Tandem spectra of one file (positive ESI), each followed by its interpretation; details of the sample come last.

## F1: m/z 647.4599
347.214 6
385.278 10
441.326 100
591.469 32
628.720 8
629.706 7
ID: Ion formula C42H64O3P+; adduct and structure open. This scan alone may not settle the call. Retention time: 1488 s.

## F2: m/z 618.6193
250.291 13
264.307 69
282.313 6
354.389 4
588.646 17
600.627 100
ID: Likely inorganic or metal-containing ion. Retention time: 1494 s.

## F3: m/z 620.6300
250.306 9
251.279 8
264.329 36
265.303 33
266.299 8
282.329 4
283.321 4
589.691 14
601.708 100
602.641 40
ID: Likely inorganic or metal-containing ion. This scan alone may not settle the call. Retention time: 1498 s.

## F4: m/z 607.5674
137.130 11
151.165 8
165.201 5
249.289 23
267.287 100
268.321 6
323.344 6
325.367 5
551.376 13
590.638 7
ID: Best ion formula, uncertain: C39H75O4+. This scan alone may not settle the call. Retention time: 1502 s.

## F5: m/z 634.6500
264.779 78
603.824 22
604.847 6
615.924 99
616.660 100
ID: Best ion formula, uncertain: C42H84NO2+. Much of the strong signal is not assigned to this ion. Retention time: 1515 s.

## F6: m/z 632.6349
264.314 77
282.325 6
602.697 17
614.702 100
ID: Likely inorganic or metal-containing ion. Retention time: 1517 s.

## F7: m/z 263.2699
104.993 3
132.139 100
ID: Best ion formula, uncertain: C14H35N2O2+. Retention time: 1523 s.
Peak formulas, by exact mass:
  132.139 C7H18NO+

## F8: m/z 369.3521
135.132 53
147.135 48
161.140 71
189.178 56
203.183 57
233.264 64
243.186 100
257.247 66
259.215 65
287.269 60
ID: Ion formula C27H45+; adduct and structure open. This scan alone may not settle the call. Retention time: 1524 s.

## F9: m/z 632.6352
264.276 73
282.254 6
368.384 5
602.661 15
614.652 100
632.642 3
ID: Best ion formula, uncertain: C42H82NO2+. This scan alone may not settle the call. Much of the strong signal is not assigned to this ion. Retention time: 1526 s.

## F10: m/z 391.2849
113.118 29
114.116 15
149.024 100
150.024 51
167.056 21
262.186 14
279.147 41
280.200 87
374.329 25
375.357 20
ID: Best ion formula, uncertain: C24H39O4+. Much of the strong signal is not assigned to this ion. Retention time: 1527 s.

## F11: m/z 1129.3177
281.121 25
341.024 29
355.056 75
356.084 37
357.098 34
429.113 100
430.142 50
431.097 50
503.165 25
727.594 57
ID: Likely siloxane background ion. This scan alone may not settle the call. Retention time: 1529 s.

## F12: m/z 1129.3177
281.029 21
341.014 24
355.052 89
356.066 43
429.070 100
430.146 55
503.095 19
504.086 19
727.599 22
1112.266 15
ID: Likely siloxane background ion. This scan alone may not settle the call. Retention time: 1529 s.

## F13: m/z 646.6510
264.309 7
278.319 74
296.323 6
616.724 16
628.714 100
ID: Likely inorganic or metal-containing ion. Retention time: 1531 s.

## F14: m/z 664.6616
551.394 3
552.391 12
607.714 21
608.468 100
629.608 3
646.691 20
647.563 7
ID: Best ion formula, uncertain: C43H86NO3+. This scan alone may not settle the call. Much of the strong signal is not assigned to this ion. Retention time: 1536 s.

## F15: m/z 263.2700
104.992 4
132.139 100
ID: Best ion formula, uncertain: C14H35N2O2+. Retention time: 1538 s.
Peak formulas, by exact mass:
  132.139 C7H18NO+

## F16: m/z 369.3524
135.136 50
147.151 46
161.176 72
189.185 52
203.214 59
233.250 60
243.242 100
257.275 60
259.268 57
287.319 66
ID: Ion formula C27H45+; adduct and structure open. This scan alone may not settle the call. Much of the strong signal is not assigned to this ion. Retention time: 1545 s.

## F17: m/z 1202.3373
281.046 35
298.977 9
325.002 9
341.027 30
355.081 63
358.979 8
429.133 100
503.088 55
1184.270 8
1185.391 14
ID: Likely siloxane background ion. This scan alone may not settle the call. Retention time: 1549 s.

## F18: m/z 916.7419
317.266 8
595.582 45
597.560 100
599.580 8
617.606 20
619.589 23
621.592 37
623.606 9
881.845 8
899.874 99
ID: Best ion formula, uncertain: C59H98NO6+. Retention time: 1552 s.
Peak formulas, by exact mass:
  595.582 C42H75O+
  597.560 C41H73O2+
  599.580 C41H75O2+
  617.606 C45H77+

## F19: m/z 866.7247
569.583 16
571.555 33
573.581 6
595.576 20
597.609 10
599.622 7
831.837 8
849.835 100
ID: Best ion formula, uncertain: C55H96NO6+. This scan alone may not settle the call. Much of the strong signal is not assigned to this ion. Retention time: 1555 s.

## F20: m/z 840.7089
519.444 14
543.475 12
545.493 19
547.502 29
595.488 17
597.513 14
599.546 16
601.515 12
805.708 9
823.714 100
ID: Best ion formula, uncertain: C53H94NO6+. This scan alone may not settle the call. Retention time: 1558 s.

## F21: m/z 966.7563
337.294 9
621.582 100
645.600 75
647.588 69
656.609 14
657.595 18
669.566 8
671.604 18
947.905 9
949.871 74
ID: Best ion formula, uncertain: C63H100NO6+. Retention time: 1559 s.
Peak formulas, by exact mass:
  621.582 C40H77O4+
  645.600 C46H77O+
  647.588 C41H77NO4+•
  656.609 C44H80O3+•
  657.595 C47H77O+

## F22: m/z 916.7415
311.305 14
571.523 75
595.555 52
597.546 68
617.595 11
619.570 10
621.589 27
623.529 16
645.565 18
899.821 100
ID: Best ion formula, uncertain: C59H98NO6+. Retention time: 1561 s.
Peak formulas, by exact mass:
  571.523 C42H67+
  597.546 C37H73O5+
  621.589 C43H75NO+•
  645.565 C45H73O2+

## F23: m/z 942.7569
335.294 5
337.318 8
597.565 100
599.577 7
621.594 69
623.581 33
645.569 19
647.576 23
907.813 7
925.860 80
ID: Best ion formula, uncertain: C61H100NO6+. Retention time: 1564 s.
Peak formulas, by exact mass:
  335.294 C22H39O2+
  597.565 C41H73O2+
  599.577 C41H75O2+
  623.581 C43H75O2+
  645.569 C41H75NO4+•
  647.576 C45H75O2+

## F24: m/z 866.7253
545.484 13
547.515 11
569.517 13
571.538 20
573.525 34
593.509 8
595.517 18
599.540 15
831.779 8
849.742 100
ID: Best ion formula, uncertain: C55H96NO6+. Much of the strong signal is not assigned to this ion. Retention time: 1565 s.

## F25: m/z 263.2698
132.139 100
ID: Best ion formula, uncertain: C14H35N2O2+. Retention time: 1566 s.
Peak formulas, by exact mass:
  132.139 C7H18NO+

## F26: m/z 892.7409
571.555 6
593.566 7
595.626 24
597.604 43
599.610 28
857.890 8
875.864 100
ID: Best ion formula, uncertain: C57H98NO6+. This scan alone may not settle the call. Much of the strong signal is not assigned to this ion. Retention time: 1568 s.

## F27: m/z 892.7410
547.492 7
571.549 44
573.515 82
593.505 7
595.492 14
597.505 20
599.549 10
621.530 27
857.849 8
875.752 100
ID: Best ion formula, uncertain: C57H98NO6+. Retention time: 1576 s.
Peak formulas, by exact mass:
  547.492 C32H67O6+
  571.549 C39H71O2+
  573.515 C37H67NO3+•
  595.492 C36H67O6+

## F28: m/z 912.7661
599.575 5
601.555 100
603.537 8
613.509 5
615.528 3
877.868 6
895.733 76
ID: Best ion formula, uncertain: C57H102NO7+. Retention time: 1582 s.
Peak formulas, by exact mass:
  599.575 C41H75O2+
  601.555 C40H73O3+
  603.537 C39H71O4+

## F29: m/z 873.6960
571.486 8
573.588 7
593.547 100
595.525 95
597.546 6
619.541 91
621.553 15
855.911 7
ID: C55H94NaO6+; most likely C55H94O6 as [M+Na]+. No structure assigned. This scan alone may not settle the call. Retention time: 1583 s.
Peak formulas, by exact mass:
  593.547 C36H74NaO4+
  597.546 C37H73O5+
  619.541 C41H72NaO2+

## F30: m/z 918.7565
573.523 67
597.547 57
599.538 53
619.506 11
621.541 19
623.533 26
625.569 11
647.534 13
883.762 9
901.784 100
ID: Best ion formula, uncertain: C59H100NO6+. Retention time: 1585 s.
Peak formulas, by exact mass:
  573.523 C38H69O3+
  597.547 C37H73O5+
  599.538 C40H71O3+
  625.569 C46H73+

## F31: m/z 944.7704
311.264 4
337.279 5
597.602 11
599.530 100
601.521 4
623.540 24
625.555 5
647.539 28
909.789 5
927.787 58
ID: Best ion formula, uncertain: C61H102NO6+. Retention time: 1589 s.
Peak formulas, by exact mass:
  599.530 C39H69NO3+•
  601.521 C39H69O4+
  623.540 C42H71O3+
  625.555 C42H73O3+
  647.539 C44H71O3+

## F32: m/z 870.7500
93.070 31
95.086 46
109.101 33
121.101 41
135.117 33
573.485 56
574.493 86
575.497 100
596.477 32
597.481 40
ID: Best ion formula, uncertain: C55H100NO6+. This scan alone may not settle the call. Retention time: 1591 s.

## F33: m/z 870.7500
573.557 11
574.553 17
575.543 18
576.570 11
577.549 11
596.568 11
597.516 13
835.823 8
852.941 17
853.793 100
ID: Best ion formula, uncertain: C55H98NO6+. The selected precursor is its M+2 isotope peak. Retention time: 1591 s.

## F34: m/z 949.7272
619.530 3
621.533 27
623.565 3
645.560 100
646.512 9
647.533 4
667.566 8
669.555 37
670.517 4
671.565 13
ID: Best ion formula, uncertain: C61H98NaO6+. Retention time: 1593 s.
Peak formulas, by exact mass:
  671.565 C43H75O5+

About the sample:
Organism or sample type: Homo sapiens
MS platform: LTQ Velos ETD
Method: LC-MS/MS lipidomics, positive mode
Material: blood plasma
Dataset: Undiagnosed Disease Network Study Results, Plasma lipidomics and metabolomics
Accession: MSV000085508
